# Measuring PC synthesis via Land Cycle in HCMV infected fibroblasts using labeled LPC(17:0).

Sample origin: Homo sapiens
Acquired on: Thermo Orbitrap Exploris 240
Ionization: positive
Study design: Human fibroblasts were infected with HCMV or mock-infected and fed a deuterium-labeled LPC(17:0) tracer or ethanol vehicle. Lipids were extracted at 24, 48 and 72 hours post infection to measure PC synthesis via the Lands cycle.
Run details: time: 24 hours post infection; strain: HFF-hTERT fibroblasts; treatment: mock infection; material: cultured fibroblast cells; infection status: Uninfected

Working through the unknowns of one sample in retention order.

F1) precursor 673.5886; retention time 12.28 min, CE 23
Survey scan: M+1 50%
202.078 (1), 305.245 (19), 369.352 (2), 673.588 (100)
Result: C45H78NaO2+; most likely C45H78O2 as [M+Na]+. No structure assigned. Class: Steroids and steroid derivatives. This scan alone may not settle the call. Confidence 0.76.
Peak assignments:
673.588 = C45H78NaO2+ (precursor)
369.352 = C27H45+
305.245 = C18H34NaO2+

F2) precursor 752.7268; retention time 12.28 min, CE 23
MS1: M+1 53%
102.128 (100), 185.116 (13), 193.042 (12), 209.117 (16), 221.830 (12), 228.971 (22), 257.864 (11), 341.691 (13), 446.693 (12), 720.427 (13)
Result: Tentative composition C51H94NO2+. This scan alone may not settle the call. Much of the strong signal is not assigned to this ion.

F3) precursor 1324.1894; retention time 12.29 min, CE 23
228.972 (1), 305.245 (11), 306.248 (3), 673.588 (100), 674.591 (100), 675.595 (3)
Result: Tentative composition C90H156NaO4+. Much of the strong signal is not assigned to this ion.

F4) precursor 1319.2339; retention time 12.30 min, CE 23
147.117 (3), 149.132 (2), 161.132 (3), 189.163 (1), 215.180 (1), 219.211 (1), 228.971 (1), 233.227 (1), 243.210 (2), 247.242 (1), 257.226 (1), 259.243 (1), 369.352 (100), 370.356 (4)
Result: A weak lead: CE 18:1, C45H78O2, [2M+NH4]+. This ion alone may not settle the call. Confidence 0.55.
Peak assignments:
369.352 = C27H45+

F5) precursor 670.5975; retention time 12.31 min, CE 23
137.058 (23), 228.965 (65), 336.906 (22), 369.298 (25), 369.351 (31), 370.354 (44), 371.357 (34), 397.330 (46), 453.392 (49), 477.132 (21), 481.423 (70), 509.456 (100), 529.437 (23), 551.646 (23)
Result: C40H80NO6+; most likely C40H76O6 as [M+NH4]+. No structure assigned. The spectrum may be mixed.

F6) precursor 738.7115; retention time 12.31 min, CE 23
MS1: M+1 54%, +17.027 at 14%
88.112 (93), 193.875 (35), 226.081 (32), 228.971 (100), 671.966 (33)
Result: Tentative composition C50H92NO2+. Much of the strong signal is not assigned to this ion.

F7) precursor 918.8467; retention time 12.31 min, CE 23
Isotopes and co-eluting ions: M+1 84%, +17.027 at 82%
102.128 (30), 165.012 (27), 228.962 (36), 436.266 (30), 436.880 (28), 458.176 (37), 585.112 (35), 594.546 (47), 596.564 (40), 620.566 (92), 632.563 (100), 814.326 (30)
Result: Composition C58H112NO6+; not identified further.

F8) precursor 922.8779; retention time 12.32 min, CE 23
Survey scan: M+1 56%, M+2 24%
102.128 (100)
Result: Tentative composition C58H116NO6+. This scan alone may not settle the call. Confidence 0.78.

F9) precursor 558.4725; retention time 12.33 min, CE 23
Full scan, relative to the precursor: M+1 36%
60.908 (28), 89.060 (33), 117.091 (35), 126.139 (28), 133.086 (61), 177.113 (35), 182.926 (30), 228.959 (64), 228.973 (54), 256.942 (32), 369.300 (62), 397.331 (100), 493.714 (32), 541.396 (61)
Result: Composition C32H64NO6+; not identified further. This scan alone may not settle the call.

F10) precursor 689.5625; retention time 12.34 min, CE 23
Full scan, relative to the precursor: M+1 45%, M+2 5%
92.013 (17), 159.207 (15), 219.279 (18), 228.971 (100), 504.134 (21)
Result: Composition C45H78KO2+; not identified further. This ion alone may not settle the call. Much of the strong signal is not assigned to this ion.

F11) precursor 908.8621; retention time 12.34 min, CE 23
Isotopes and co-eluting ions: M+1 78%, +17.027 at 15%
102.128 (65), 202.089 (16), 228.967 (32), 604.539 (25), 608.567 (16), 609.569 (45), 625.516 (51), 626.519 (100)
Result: Tentative composition C57H114NO6+.

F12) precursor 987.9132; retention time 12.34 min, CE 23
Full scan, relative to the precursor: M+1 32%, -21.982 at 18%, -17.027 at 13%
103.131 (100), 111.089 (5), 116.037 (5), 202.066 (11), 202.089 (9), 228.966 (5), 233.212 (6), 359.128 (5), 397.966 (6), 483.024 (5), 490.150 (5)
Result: Tentative composition C63H120NO6+. What was isolated is the M+1 isotope of that ion.

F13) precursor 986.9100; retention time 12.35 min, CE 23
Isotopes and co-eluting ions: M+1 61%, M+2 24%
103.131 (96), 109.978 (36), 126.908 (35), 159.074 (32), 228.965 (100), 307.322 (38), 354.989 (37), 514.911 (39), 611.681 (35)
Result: Tentative composition C63H120NO6+. Much of the strong signal is not assigned to this ion.

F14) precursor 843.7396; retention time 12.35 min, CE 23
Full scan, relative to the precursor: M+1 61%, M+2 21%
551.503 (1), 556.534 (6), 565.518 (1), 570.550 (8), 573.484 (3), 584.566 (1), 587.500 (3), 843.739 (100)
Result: Composition C52H100NaO6+; not identified further.

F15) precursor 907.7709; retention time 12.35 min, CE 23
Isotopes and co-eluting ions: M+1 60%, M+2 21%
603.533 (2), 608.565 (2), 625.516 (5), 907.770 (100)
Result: Tentative composition C57H104NaO6+.
Peak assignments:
907.770 = C57H104NaO6+ (precursor)
625.516 = C39H70NaO4+

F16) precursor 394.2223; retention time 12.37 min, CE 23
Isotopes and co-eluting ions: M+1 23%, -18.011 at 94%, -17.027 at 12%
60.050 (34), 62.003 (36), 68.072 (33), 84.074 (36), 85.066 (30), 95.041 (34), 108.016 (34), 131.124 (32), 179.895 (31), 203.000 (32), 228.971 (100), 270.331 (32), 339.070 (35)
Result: Tentative composition C21H32NO6+. This ion alone may not settle the call. Much of the strong signal is not assigned to this ion.

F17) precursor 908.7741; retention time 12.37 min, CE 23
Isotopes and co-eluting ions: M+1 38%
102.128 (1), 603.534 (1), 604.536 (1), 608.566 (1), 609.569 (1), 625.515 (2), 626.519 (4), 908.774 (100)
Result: Composition C57H104NaO6+; not identified further. What was isolated is the M+1 isotope of that ion.

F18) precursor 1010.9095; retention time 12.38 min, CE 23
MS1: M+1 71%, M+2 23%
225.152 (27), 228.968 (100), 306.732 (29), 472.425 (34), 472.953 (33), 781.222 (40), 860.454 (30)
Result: Tentative composition C65H120NO6+. Much of the strong signal is not assigned to this ion.

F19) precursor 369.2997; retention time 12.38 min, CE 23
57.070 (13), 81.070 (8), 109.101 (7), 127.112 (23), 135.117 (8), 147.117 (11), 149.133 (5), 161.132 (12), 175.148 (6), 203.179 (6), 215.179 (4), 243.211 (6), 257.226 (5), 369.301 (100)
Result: Tentative composition C22H41O4+. The spectrum may be mixed.
Peak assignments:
369.301 = C22H41O4+ (precursor)
257.226 = C19H29+
175.148 = C13H19+
161.132 = C12H17+
149.133 = C11H17+
147.117 = C11H15+
135.117 = C10H15+
127.112 = C8H15O+
109.101 = C8H13+
81.070 = C6H9+
57.070 = C4H9+

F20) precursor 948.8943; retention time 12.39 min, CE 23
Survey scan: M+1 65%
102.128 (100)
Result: Tentative composition C60H118NO6+. This scan alone may not settle the call. Confidence 0.78.

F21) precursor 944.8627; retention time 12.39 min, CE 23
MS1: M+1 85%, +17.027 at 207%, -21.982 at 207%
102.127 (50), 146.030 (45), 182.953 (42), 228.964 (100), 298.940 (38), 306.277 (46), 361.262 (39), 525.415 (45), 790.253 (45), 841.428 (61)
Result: Tentative composition C60H114NO6+.

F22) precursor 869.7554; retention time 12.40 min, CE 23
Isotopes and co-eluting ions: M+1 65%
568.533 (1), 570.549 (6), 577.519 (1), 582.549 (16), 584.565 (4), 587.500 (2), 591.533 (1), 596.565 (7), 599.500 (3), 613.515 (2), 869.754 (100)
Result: Tentative composition C54H102NaO6+.

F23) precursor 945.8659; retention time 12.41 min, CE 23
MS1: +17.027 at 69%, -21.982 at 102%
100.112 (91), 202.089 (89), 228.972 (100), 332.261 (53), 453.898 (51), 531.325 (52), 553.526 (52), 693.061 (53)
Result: Tentative composition C60H114NO6+. What was isolated is the M+1 isotope of that ion.

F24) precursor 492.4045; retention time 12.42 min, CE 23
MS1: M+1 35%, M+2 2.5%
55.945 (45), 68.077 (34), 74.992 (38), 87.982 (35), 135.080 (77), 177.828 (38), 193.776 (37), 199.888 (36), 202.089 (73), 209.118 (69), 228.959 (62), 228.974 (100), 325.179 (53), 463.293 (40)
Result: Tentative composition C30H54NO4+. This scan alone may not settle the call. Much of the strong signal is not assigned to this ion.

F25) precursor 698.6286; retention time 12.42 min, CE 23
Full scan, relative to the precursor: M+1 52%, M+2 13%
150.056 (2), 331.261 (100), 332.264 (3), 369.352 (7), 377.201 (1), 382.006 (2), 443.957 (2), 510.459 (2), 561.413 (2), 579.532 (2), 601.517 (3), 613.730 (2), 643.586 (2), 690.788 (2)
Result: Tentative composition C42H84NO6+. This scan alone may not settle the call.

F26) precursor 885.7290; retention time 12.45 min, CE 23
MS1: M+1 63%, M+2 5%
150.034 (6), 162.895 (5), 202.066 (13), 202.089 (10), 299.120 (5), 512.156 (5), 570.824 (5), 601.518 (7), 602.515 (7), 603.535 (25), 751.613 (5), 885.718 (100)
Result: Composition C54H102KO6+; not identified further. This ion alone may not settle the call.

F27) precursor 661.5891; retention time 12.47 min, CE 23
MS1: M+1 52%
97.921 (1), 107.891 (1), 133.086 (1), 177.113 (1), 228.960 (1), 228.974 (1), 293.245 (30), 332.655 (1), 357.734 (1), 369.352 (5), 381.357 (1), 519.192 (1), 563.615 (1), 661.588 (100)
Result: [M+Na]+ of C44H78O2; probably CCCCCCCCCCCCCCCCC(=O)OC1CCC2(C)C(=CCC3C2CCC2(C)C(C(C)CCCC(C)C)CCC32)C1 or a near isomer. This ion alone may not settle the call. Confidence 0.77.
Peak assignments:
661.588 = C44H78NaO2+ (precursor)
369.352 = C27H45+
293.245 = C17H34NaO2+

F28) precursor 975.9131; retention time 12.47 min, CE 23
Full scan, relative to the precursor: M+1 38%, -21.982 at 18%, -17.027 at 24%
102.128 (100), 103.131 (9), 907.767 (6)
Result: Tentative composition C62H120NO6+. What was isolated is the M+1 isotope of that ion. Confidence 0.81.

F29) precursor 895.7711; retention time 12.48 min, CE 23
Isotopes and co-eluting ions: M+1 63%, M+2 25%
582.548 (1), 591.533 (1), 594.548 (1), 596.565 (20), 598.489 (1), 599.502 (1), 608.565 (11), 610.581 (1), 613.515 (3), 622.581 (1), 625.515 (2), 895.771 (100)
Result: Tentative composition C56H104NaO6+.
